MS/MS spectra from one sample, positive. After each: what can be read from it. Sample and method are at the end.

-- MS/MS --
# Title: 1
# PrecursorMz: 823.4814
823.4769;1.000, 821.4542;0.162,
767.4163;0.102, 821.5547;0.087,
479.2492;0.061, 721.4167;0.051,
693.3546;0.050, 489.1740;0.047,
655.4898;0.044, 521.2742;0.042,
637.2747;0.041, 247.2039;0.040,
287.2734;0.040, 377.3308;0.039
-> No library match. No confident formula. Losses from the precursor: C4H8 to 767.4163. Observed at 8.8 min.

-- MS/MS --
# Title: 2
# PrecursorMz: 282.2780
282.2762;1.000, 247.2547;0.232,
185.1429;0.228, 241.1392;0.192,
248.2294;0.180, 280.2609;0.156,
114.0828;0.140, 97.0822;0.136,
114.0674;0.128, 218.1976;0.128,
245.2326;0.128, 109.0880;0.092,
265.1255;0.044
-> Tentative composition C18H36NO+. A better scan would help confirm this. Observed at 9.0 min.

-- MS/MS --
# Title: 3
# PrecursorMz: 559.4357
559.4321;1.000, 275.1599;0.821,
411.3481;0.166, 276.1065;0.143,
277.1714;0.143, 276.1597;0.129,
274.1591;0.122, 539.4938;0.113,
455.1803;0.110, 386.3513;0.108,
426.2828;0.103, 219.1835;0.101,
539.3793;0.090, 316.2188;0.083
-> Tentative composition C35H59O5+. A better scan would help confirm this. Some main peaks are unassigned, so the spectrum may be mixed. Observed at 9.2 min.

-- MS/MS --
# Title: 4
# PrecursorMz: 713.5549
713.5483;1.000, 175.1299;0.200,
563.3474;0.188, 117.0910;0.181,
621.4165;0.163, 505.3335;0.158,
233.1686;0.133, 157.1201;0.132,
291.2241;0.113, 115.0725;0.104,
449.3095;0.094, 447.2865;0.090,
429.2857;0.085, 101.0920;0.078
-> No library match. No confident formula. Observed at 9.4 min.

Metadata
Source: Homo sapiens
MS platform: maXis
Study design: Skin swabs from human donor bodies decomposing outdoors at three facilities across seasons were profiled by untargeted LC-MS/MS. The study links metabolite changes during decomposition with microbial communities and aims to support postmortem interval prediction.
Extract: 80% methanol
Method: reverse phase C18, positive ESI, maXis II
Clinical group: deceased
Treatment: decomposition of donor body outdoors
Material: skin swab
Project: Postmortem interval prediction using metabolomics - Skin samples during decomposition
